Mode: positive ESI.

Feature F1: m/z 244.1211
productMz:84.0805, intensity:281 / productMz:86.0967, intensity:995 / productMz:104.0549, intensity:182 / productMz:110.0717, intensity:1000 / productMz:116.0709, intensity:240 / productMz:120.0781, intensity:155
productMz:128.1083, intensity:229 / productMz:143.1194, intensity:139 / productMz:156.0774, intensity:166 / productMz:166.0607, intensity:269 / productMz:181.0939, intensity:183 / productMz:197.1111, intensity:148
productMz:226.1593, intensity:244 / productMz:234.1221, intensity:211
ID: By mass alone: 86.0967 C5H12N+, 84.0805 C5H10N+. Often a marker: 86.0967 (leucine or isoleucine immonium), 84.0805 (lysine or pipecolate immonium); isomers are possible. Retention time: 38 s.

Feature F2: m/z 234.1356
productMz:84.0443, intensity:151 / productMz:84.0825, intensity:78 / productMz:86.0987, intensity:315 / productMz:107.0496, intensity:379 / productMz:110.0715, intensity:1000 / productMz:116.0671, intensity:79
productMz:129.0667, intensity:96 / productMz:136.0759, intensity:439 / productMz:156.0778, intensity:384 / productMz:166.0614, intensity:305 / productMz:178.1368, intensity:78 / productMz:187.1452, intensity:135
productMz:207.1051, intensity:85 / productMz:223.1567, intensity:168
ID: By mass alone: 84.0443 C4H6NO+. Often a marker: 84.0443 (glutamate or glutamine fragment); isomers are possible. Retention time: 40 s.

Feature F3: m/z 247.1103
productMz:84.0432, intensity:139, label:C4H6NO+ loss of C6H13NO2S / productMz:84.0819, intensity:474, label:C5H10N+ loss of C5H9NO3S / productMz:86.0949, intensity:236 / productMz:102.0541, intensity:176, label:C4H8NO2+ loss of C6H11NOS / productMz:104.0518, intensity:852, label:C4H10NS+ loss of C6H9NO3 / productMz:116.0703, intensity:1000, label:C5H10NO2+ loss of C5H9NOS
productMz:117.0728, intensity:171 / productMz:120.0817, intensity:534, label:C8H10N+ loss of C2H9NO3S / productMz:129.1013, intensity:201, label:C6H13N2O+ loss of C4H6O2S / productMz:144.0818, intensity:759, label:C10H10N+ loss of H9NO3S / productMz:201.1166, intensity:166 / productMz:219.1121, intensity:283
productMz:244.1651, intensity:197 / productMz:247.1116, intensity:730, label:C10H19N2O3S+ (precursor)
ID: [M+H]+ of C10H18N2O3S; probably Methionylproline, CSCCC(N)C(=O)N1CCCC1C(=O)O or a near isomer. Class: Carboxylic acids and derivatives. Retention time: 41 s.
Possible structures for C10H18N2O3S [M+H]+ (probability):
- Methionylproline, CSCCC(N)C(=O)N1CCCC1C(=O)O, p=0.71
- not listed, p=0.29

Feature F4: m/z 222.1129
productMz:84.0827, intensity:87 / productMz:103.0531, intensity:55, label:C8H7+ loss of C4H9NO3 / productMz:110.0700, intensity:87 / productMz:117.0696, intensity:71, label:C9H9+ loss of C3H7NO3 / productMz:118.0657, intensity:53, label:C8H8N+ loss of C4H8O3 / productMz:119.0729, intensity:327, label:C8H9N+•
productMz:129.1048, intensity:40 / productMz:130.0685, intensity:78 / productMz:136.0741, intensity:79 / productMz:143.0723, intensity:99 / productMz:158.0950, intensity:215, label:C11H12N+ loss of CH2O2 + H2O / productMz:176.1061, intensity:1000, label:C11H14NO+ loss of CH2O2
productMz:177.1108, intensity:135 / productMz:222.1138, intensity:180, label:C12H16NO3+ (precursor)
ID: Tentatively 2-(2-oxopropylamino)-3-phenylpropanoic acid, CC(=O)CNC(Cc1ccccc1)C(=O)O (C12H15NO3, [M+H]+). Class: Carboxylic acids and derivatives. Retention time: 41 s.
Possible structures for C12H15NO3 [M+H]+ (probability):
- 2-(2-oxopropylamino)-3-phenylpropanoic acid, CC(=O)CNC(Cc1ccccc1)C(=O)O, p=0.60
- not listed, p=0.40

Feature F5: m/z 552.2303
productMz:91.0549, intensity:18 / productMz:119.0497, intensity:44, label:C8H7O+ / productMz:129.1026, intensity:34 / productMz:136.0756, intensity:619, label:C8H10NO+ / productMz:137.0785, intensity:42 / productMz:159.0759, intensity:43, label:C6H11N2O3+
productMz:187.0707, intensity:49, label:C7H11N2O4+ / productMz:203.1030, intensity:1000, label:C8H15N2O4+ / productMz:204.1059, intensity:85 / productMz:233.1265, intensity:17 / productMz:350.1342, intensity:58, label:C16H20N3O6+ / productMz:366.1672, intensity:137
productMz:437.2137, intensity:18 / productMz:552.2327, intensity:20, label:C24H34N5O10+ (precursor)
ID: Tentatively CC(NC(=O)C(N)CC(=O)O)C(=O)NC(Cc1ccc(O)cc1)C(=O)N1CCCC1C(=O)NC(CO)C(=O)O or a related isomer (C24H33N5O10, [M+H]+). Class: Polypeptides. Retention time: 54 s.
Possible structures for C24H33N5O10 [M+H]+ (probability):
- CC(NC(=O)C(N)CC(=O)O)C(=O)NC(Cc1ccc(O)cc1)C(=O)N1CCCC1C(=O)NC(CO)C(=O)O, p=0.55
- not listed, p=0.45

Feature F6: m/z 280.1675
productMz:84.0799, intensity:199, label:C5H10N+ loss of C9H12N2O3 / productMz:86.0973, intensity:997, label:C5H12N+ loss of C9H10N2O3 / productMz:114.0936, intensity:88 / productMz:120.0803, intensity:104, label:C8H10N+ loss of C6H12N2O3 / productMz:129.1016, intensity:211, label:C6H13N2O+ loss of C8H9NO2 / productMz:130.0852, intensity:107, label:C6H12NO2+ loss of C8H10N2O
productMz:136.0773, intensity:174 / productMz:141.1032, intensity:105, label:C7H13N2O+ loss of C7H9NO2 / productMz:147.1118, intensity:145, label:C6H15N2O2+ loss of C8H7NO / productMz:169.1005, intensity:98, label:C13H13+ loss of CH9N3O3 / productMz:169.1337, intensity:289, label:C9H17N2O+ loss of C5H5NO2 / productMz:217.1394, intensity:186
productMz:226.1585, intensity:120 / productMz:244.1653, intensity:1000
ID: Best ion formula, uncertain: C14H22N3O3+. This scan alone may not settle the call. Retention time: 59 s.

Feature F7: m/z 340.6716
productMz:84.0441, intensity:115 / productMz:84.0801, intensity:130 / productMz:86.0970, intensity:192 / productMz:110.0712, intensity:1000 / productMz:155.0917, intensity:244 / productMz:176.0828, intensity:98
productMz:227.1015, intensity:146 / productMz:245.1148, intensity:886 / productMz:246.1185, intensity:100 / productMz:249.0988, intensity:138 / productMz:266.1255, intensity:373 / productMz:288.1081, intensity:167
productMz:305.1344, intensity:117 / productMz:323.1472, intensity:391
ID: By mass alone: 86.0970 C5H12N+, 84.0801 C5H10N+, 84.0441 C4H6NO+. Often a marker: 86.0970 (leucine or isoleucine immonium); isomers are possible. Retention time: 69 s.

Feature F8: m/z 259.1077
productMz:84.0446, intensity:114, label:C4H6NO+ loss of C10H9NO2 / productMz:84.0805, intensity:239, label:C5H10N+ loss of C9H5NO3 / productMz:91.0551, intensity:88, label:C7H7+ loss of C7H8N2O3 / productMz:120.0804, intensity:1000, label:C8H10N+ loss of C6H5NO3 / productMz:121.0835, intensity:75 / productMz:129.1029, intensity:182
productMz:130.0641, intensity:70, label:C9H8N+ loss of C5H7NO3 / productMz:175.0849, intensity:108 / productMz:188.0686, intensity:85 / productMz:203.0816, intensity:127, label:C11H11N2O2+ loss of C3H4O / productMz:231.1108, intensity:299, label:C13H15N2O2+ loss of CO / productMz:232.1161, intensity:58
productMz:245.0919, intensity:181, label:C13H13N2O3+ loss of CH2 / productMz:259.1065, intensity:72, label:C14H15N2O3+ (precursor)
ID: Best ion formula, uncertain: C14H15N2O3+. Retention time: 72 s.

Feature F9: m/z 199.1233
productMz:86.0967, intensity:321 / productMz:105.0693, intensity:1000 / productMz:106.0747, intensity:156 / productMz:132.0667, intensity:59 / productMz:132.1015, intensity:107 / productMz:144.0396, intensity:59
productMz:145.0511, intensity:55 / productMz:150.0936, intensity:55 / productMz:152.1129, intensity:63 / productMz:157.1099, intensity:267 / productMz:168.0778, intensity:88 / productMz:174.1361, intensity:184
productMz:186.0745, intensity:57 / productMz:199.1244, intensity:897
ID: C13H15N2+; most likely C13H14N2 as [M+H]+. No structure assigned. Retention time: 73 s.

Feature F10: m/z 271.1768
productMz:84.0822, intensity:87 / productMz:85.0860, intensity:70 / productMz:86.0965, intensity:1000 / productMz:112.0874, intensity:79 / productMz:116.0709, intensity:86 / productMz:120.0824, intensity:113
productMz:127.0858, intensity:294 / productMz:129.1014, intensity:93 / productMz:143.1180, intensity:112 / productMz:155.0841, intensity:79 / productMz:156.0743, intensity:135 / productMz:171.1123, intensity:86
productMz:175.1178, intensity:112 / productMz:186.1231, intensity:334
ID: By mass alone: 116.0709 C5H10NO2+, 86.0965 C5H12N+. Often a marker: 86.0965 (leucine or isoleucine immonium); isomers are possible. Retention time: 76 s.

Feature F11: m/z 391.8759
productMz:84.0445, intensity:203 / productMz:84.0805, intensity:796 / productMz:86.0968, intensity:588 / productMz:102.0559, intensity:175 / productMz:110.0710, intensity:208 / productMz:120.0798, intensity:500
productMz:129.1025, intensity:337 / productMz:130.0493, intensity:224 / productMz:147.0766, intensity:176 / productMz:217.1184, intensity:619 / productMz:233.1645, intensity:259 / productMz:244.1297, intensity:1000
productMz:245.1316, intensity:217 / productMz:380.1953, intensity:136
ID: By mass alone: 130.0493 C5H8NO3+, 102.0559 C4H8NO2+, 86.0968 C5H12N+, 84.0805 C5H10N+, 84.0445 C4H6NO+. Often a marker: 86.0968 (leucine or isoleucine immonium), 84.0805 (lysine or pipecolate immonium), 84.0445 (glutamate or glutamine fragment); isomers are possible. Retention time: 77 s.

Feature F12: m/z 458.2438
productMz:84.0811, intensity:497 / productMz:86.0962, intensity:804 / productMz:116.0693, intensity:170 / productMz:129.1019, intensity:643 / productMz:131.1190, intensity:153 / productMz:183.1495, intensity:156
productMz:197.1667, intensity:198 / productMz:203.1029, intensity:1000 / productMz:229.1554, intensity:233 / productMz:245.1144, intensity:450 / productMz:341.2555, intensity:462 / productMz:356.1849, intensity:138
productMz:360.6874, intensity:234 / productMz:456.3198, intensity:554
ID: By mass alone: 131.1190 C6H15N2O+, 116.0693 C5H10NO2+, 86.0962 C5H12N+, 84.0811 C5H10N+. Often a marker: 86.0962 (leucine or isoleucine immonium), 84.0811 (lysine or pipecolate immonium); isomers are possible. Retention time: 77 s.

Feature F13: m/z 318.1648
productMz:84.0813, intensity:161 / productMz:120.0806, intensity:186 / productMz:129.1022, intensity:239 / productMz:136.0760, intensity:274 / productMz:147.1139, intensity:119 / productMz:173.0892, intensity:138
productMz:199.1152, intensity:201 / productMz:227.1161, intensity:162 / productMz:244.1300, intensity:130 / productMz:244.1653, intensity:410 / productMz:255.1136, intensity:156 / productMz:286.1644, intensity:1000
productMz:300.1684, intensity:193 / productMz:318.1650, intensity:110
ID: Best ion formula, uncertain: C13H24N3O6+. This scan alone may not settle the call. Retention time: 83 s.

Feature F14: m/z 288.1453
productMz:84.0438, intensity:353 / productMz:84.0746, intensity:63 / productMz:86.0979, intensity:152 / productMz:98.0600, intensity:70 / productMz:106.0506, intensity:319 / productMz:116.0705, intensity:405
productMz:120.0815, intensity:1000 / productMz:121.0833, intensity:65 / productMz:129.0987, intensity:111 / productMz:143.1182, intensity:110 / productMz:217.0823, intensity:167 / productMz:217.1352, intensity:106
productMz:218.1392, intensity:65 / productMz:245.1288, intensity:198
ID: By mass alone: 120.0815 C8H10N+, 116.0705 C5H10NO2+. Often a marker: 120.0815 (phenylalanine immonium); isomers are possible. Retention time: 104 s.

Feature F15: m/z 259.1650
productMz:84.0809, intensity:376, label:C5H10N+ loss of C7H13NO4 / productMz:85.0661, intensity:112 / productMz:85.0844, intensity:105 / productMz:86.0966, intensity:193, label:C5H12N+ loss of C7H11NO4 / productMz:98.0585, intensity:90 / productMz:107.0482, intensity:337, label:C7H7O+ loss of C5H16N2O3
productMz:120.0798, intensity:195, label:C8H10N+ loss of C4H13NO4 / productMz:129.1010, intensity:311, label:C6H13N2O+ loss of C6H10O3 / productMz:130.0623, intensity:111 / productMz:136.0745, intensity:325, label:C8H10NO+ loss of C4H13NO3 / productMz:147.1162, intensity:176, label:C11H15+ loss of CH8N2O4 / productMz:154.0745, intensity:157, label:C7H10N2O2+•
productMz:186.1330, intensity:109 / productMz:259.1662, intensity:1000, label:C12H23N2O4+ (precursor)
ID: C12H23N2O4+; most likely C12H22N2O4 as [M+H]+. No structure assigned. Retention time: 108 s.
Possible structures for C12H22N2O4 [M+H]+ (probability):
- N6-Cyclopentyloxycarbon-yl-lysine (Cyc), NC(CCCCNC(=O)OC1CCCC1)C(=O)O, p=0.20
- NCCCCC(NC(=O)C1CCOCC1)C(=O)O (in silico), p=0.03
- not listed, p=0.77

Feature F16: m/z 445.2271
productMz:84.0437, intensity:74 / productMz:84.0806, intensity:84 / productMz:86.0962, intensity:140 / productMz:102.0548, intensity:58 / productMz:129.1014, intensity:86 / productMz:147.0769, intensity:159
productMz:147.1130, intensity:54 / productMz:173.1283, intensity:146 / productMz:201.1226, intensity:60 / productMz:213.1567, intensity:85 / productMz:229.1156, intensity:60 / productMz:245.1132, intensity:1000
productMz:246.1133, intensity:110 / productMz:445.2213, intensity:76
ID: By mass alone: 102.0548 C4H8NO2+, 86.0962 C5H12N+, 84.0806 C5H10N+. Retention time: 109 s.

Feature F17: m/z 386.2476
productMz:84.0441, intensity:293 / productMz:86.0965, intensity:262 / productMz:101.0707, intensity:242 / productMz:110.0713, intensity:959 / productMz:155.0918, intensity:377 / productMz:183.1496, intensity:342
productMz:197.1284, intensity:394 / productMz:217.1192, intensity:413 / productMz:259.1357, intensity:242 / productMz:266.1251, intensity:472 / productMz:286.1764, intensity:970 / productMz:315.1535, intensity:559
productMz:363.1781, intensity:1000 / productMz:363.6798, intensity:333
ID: Best ion formula, uncertain: C18H33N4O5+. The selected precursor is its M+1 isotope peak. Retention time: 115 s.

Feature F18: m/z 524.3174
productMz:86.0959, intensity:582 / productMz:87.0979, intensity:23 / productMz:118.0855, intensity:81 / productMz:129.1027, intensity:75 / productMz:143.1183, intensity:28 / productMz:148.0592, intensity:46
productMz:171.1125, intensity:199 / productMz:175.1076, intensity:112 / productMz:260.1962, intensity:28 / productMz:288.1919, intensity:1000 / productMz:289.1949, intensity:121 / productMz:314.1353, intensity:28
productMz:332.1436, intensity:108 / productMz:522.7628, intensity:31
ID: By mass alone: 129.1027 C6H13N2O+, 118.0855 C5H12NO2+, 86.0959 C5H12N+. Often a marker: 86.0959 (leucine or isoleucine immonium); isomers are possible. Retention time: 117 s.

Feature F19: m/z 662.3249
productMz:110.0714, intensity:59, label:C5H8N3+ / productMz:133.0600, intensity:48, label:C4H9N2O3+ / productMz:141.0664, intensity:66, label:C6H9N2O2+ / productMz:147.0751, intensity:66 / productMz:221.1033, intensity:138 / productMz:244.1283, intensity:232, label:C10H18N3O4+
productMz:249.0977, intensity:247 / productMz:278.1241, intensity:315 / productMz:279.1283, intensity:58 / productMz:306.1201, intensity:387 / productMz:419.2026, intensity:328 / productMz:420.2027, intensity:51
productMz:660.3209, intensity:218 / productMz:662.3245, intensity:1000
ID: Best ion formula, uncertain: C29H44N9O9+. Retention time: 117 s.

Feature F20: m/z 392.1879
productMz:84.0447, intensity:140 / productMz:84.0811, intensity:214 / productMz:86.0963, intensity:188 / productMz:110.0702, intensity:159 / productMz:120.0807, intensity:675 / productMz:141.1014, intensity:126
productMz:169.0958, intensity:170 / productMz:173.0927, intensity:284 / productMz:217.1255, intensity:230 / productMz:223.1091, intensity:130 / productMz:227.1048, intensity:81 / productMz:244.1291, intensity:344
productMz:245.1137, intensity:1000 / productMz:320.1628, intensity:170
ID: By mass alone: 120.0807 C8H10N+, 86.0963 C5H12N+, 84.0811 C5H10N+, 84.0447 C4H6NO+. Often a marker: 120.0807 (phenylalanine immonium), 86.0963 (leucine or isoleucine immonium), 84.0811 (lysine or pipecolate immonium); isomers are possible. Retention time: 117 s.

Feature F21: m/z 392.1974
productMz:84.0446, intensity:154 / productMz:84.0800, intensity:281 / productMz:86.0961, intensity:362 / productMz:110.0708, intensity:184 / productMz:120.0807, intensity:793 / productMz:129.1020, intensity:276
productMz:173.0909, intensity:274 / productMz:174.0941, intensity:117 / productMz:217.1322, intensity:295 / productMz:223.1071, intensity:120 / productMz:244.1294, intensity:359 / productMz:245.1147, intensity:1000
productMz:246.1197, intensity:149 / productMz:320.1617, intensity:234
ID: By mass alone: 120.0807 C8H10N+, 86.0961 C5H12N+, 84.0800 C5H10N+, 84.0446 C4H6NO+. Often a marker: 120.0807 (phenylalanine immonium), 86.0961 (leucine or isoleucine immonium), 84.0800 (lysine or pipecolate immonium); isomers are possible. Retention time: 119 s.

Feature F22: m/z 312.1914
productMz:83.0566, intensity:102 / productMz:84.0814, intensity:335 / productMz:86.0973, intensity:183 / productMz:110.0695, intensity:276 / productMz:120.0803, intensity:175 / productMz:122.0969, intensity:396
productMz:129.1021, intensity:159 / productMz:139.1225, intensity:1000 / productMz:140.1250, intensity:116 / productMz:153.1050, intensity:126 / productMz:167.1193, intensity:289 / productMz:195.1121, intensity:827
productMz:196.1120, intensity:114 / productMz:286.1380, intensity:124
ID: By mass alone: 139.1225 C8H15N2+, 122.0969 C8H12N+, 120.0803 C8H10N+, 86.0973 C5H12N+, 84.0814 C5H10N+. Often a marker: 120.0803 (phenylalanine immonium), 86.0973 (leucine or isoleucine immonium), 84.0814 (lysine or pipecolate immonium); isomers are possible. Candidate ion formulas, none certain: C15H26N3O4+ 0.32. Retention time: 121 s.

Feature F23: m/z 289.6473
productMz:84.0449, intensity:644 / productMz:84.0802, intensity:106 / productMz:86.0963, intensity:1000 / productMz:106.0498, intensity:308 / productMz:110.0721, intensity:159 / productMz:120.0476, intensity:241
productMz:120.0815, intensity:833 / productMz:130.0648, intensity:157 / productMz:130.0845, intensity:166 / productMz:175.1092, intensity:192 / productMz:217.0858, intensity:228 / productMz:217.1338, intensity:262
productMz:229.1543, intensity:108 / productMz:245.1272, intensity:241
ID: By mass alone: 86.0963 C5H12N+, 84.0802 C5H10N+, 84.0449 C4H6NO+. Often a marker: 86.0963 (leucine or isoleucine immonium), 84.0449 (glutamate or glutamine fragment); isomers are possible. Retention time: 122 s.

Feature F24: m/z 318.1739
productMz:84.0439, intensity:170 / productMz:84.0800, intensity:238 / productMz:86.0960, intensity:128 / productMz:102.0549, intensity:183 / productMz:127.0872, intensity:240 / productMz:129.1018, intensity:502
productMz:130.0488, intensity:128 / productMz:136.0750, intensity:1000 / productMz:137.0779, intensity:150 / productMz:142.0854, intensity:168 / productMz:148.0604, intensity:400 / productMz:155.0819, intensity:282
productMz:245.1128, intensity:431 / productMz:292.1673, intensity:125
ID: By mass alone: 102.0549 C4H8NO2+, 86.0960 C5H12N+, 84.0800 C5H10N+, 84.0439 C4H6NO+. Often a marker: 84.0800 (lysine or pipecolate immonium), 84.0439 (glutamate or glutamine fragment); isomers are possible. Retention time: 126 s.

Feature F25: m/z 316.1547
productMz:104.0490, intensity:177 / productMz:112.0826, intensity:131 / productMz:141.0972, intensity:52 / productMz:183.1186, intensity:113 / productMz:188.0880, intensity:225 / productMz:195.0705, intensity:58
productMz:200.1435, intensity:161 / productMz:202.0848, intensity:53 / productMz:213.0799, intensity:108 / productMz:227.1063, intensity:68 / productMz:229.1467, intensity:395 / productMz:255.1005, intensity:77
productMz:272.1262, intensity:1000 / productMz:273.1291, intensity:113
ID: Candidate ion formulas, none certain: C18H22NO4+ 0.92. Top candidate: [M+H]+ of C18H21NO4. If C18H22NO4+: peaks explained: 272.1262 C16H18NO3+, 255.1005 C16H15O3+, 227.1063 C15H15O2+, 202.0848 C12H12NO2+, 200.1435 C14H18N+, 104.0490 C7H6N+. Retention time: 136 s.

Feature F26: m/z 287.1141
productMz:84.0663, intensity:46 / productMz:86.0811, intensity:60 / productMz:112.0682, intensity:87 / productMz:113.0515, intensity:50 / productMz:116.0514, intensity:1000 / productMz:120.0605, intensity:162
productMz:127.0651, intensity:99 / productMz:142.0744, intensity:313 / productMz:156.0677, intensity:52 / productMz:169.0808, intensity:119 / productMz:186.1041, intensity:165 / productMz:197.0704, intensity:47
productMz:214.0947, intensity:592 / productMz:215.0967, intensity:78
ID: Best ion formula, uncertain: C14H15N4O3+. This scan alone may not settle the call. Some main peaks are unassigned, so the spectrum may be mixed. Retention time: 138 s.

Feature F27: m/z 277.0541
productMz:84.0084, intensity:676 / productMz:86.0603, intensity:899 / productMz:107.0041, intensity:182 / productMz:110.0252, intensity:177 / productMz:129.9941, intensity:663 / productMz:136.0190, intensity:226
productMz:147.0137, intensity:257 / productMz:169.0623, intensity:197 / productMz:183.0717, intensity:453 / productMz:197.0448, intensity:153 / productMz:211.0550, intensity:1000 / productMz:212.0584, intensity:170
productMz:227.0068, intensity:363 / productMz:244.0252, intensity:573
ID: By mass alone: 86.0603 C4H8NO+, 84.0084 C3H2NO2+. Candidate ion formulas, none certain: C10H12F2N2O3P+ 0.16. Retention time: 142 s.

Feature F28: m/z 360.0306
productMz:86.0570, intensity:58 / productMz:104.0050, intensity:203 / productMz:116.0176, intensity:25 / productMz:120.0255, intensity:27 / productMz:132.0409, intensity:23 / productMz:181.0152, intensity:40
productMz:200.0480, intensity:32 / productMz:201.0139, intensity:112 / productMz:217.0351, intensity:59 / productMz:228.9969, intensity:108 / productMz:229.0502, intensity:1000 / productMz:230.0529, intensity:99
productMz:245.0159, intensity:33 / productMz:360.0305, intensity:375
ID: Candidate ion formulas, none certain: C12H14N3O6S2+ 0.17. Retention time: 144 s.

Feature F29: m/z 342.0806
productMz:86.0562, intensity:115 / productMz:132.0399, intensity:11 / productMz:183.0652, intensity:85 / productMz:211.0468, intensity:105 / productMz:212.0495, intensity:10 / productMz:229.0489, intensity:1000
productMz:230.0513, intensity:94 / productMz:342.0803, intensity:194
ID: Candidate ion formulas, none certain: C14H16NO9+ 0.59. If C14H16NO9+: fragment formulas: 229.0489 C13H9O4+, 183.0652 C9H11O4+. Retention time: 145 s.

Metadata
Study organism: Homo sapiens
Acquired on: maXis
Preparation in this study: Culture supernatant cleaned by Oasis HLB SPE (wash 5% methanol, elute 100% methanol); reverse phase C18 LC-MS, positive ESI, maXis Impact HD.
Material: culture supernatant
Setting: anaerobic
Medium: tryptic soy broth
Strain: Bifidobacterium adolescentis L2-32
Method: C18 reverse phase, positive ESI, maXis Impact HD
Extract: SPE, 100% methanol elution
Dataset: HMP cultures full set
